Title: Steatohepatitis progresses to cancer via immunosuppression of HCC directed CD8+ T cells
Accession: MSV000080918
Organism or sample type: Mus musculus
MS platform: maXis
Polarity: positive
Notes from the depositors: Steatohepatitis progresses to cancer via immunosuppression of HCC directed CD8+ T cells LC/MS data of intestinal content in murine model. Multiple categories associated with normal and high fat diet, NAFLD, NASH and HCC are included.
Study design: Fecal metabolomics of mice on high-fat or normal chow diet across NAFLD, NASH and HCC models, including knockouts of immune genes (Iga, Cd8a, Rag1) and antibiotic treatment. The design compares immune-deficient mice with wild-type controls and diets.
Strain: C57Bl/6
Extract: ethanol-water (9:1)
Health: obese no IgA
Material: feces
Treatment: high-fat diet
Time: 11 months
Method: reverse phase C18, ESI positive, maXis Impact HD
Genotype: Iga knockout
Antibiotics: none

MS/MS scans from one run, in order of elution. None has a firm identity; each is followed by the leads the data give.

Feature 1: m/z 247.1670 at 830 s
(80.9419,10);(83.0597,9) "C4H7N2+ (C8H12N4 lost)";(124.0856,100) "C6H10N3+ (C6H9N3 lost)";(125.0742,4);(148.0806,14);(149.0967,7);(181.9840,5);(190.0961,5);(201.1139,9) "C11H13N4+ (CH6N2 lost)";(204.1214,8);(243.9067,10);(247.1645,18) "precursor"
Assignment: Tentative composition C12H19N6+. This scan alone may not settle the call. Confidence 0.90.

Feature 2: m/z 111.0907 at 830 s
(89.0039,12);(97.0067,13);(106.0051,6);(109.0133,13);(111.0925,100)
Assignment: Tentative composition C6H11N2+. This scan alone may not settle the call.

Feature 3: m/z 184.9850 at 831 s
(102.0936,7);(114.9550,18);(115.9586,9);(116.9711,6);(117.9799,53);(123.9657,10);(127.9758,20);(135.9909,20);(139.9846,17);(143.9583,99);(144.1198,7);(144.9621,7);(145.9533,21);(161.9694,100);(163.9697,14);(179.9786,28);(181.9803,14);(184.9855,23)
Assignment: Reads as inorganic or metal-containing ion. Confidence 0.80.

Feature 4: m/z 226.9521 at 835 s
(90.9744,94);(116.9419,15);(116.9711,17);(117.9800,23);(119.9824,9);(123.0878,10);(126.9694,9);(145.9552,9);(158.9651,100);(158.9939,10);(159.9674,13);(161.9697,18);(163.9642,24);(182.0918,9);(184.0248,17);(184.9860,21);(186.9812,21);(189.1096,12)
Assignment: Reads as inorganic or metal-containing ion. This scan alone may not settle the call. Confidence 0.78.

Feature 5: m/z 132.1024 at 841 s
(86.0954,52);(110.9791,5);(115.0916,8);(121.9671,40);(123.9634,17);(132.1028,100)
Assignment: Likely formula C6H13NO2 ([M+H]+, ion C6H14NO2+).

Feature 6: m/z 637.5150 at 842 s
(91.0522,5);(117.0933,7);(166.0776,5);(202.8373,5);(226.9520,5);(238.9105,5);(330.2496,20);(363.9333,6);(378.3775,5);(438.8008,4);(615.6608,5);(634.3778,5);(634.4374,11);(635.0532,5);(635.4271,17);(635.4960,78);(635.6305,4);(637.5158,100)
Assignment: Tentative composition C40H70NaO4+. Another ion of the same compound would help confirm this.

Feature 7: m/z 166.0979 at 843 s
(80.9472,13);(84.0447,7) "C4H6NO+ (C4H6N2 lost)";(109.0752,9) "C6H9N2+ (C2H3NO lost)";(120.9772,10);(124.0871,35) "C6H10N3+ (C2H2O lost)";(126.1010,10);(150.0839,9);(166.0987,100) "precursor"
Assignment: Likely formula C8H11N3O ([M+H]+, ion C8H12N3O+). This scan alone may not settle the call. Confidence 0.75.
Ranked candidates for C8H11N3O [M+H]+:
- N-(2,5-dimethylpyrimidin-4-yl)acetamide, CC(=O)Nc1nc(C)ncc1C (in silico) 0.07
- CC(=O)Nc1cnc(C)nc1C (in silico) 0.03
- CC(=O)Nc1nc(C)cnc1C (in silico) 0.03
- not listed 0.87

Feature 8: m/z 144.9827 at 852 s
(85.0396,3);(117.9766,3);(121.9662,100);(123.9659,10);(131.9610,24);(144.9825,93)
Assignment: Reads as inorganic or metal-containing ion. Confidence 0.80.

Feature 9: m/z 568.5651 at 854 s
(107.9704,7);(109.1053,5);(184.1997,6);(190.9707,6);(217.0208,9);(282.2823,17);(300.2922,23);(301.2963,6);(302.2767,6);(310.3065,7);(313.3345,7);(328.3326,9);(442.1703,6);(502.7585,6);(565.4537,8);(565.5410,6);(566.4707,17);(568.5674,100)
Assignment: The ion is C36H74NO3+. This scan alone may not settle the call.

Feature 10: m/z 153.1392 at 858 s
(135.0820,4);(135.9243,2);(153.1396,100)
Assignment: Tentative composition C9H17N2+. This scan alone may not settle the call.

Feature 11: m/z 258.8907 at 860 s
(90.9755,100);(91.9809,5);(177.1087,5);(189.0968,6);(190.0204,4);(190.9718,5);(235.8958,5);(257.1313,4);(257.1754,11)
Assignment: Likely salt cluster ion: CH5O4Cl2Na3K+. This scan alone may not settle the call. Confidence 0.94.

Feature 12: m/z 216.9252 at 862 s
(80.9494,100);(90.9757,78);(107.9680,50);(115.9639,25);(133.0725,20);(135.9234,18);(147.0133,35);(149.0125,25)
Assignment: Likely salt cluster ion: C2O2ClF3Na3+. This scan alone may not settle the call. Confidence 0.91.

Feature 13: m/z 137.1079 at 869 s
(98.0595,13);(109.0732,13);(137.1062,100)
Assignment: Tentative composition C8H13N2+. This scan alone may not settle the call.

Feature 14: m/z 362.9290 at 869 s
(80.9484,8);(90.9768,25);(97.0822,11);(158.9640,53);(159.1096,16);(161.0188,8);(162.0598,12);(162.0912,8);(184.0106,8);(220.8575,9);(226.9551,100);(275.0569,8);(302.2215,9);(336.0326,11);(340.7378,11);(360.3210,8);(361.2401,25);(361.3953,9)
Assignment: Reads as inorganic or metal-containing ion. This scan alone may not settle the call. Confidence 0.78.

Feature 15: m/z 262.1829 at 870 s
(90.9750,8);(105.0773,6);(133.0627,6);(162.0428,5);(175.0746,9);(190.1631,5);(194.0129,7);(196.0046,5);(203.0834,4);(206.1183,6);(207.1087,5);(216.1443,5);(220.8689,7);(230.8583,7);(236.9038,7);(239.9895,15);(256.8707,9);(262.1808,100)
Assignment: Tentative composition C16H24NO2+. This scan alone may not settle the call.

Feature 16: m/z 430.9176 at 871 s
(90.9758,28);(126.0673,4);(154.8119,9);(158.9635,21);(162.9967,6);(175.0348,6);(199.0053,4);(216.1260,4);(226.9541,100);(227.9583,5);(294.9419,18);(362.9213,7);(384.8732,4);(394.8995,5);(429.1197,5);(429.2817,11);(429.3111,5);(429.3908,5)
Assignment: Reads as inorganic or metal-containing ion. Confidence 0.80.

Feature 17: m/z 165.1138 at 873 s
(82.0640,8) "C5H8N+ (C3H5N3 lost)";(83.0588,14) "C4H7N2+ (C4H6N2 lost)";(119.9751,8);(122.0819,9);(124.0858,7) "C6H10N3+ (C2H3N lost)";(125.0857,18);(126.0791,10);(129.9732,6);(148.0884,24) "C8H10N3+ (NH3 lost)";(165.1147,100) "precursor"
Assignment: The ion is C8H13N4+. This scan alone may not settle the call. Confidence 0.93.

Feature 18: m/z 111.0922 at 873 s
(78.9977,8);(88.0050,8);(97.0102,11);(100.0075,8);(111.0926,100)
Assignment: Tentative composition C6H11N2+. This scan alone may not settle the call.

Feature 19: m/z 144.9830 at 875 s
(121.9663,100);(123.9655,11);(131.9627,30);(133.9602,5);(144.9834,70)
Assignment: Tentative composition C5H2N2NaS+. This scan alone may not settle the call. Much of the strong signal is not assigned to this ion.

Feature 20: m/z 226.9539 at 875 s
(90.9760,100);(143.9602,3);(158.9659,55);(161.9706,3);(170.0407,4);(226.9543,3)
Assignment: Likely salt cluster ion: C3HO4F3Na3+. This scan alone may not settle the call. Confidence 0.95.

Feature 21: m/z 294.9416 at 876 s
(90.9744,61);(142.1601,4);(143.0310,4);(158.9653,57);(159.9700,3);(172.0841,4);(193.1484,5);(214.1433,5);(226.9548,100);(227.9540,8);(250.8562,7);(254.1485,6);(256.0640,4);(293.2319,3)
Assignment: Likely salt cluster ion: C4O4F6Na3+. Confidence 0.97.

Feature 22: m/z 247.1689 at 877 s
(83.0616,4) "C4H7N2+ (C8H12N4 lost)";(124.0875,100) "C6H10N3+ (C6H9N3 lost)";(147.9825,4);(148.0880,12) "C8H10N3+ (C4H9N3 lost)";(165.1190,4);(206.1406,8) "C10H16N5+ (C2H3N lost)";(247.1686,30) "precursor"
Assignment: Tentative composition C12H19N6+. This scan alone may not settle the call. Confidence 0.70.

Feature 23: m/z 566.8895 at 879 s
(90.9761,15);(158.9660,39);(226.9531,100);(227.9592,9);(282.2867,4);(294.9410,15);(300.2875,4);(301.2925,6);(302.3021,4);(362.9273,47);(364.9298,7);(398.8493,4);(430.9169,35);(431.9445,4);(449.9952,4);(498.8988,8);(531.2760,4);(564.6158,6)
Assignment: Reads as inorganic or metal-containing ion. Confidence 0.80.

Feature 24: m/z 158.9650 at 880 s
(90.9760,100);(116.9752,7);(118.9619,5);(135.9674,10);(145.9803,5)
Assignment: Reads as inorganic or metal-containing ion. This scan alone may not settle the call. Confidence 0.73.

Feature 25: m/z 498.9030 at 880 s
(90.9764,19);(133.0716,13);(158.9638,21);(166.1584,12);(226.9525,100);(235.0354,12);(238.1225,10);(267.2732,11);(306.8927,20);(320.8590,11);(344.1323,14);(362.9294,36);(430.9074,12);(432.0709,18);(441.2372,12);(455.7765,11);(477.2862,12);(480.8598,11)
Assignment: Reads as inorganic or metal-containing ion. This scan alone may not settle the call. Confidence 0.78.
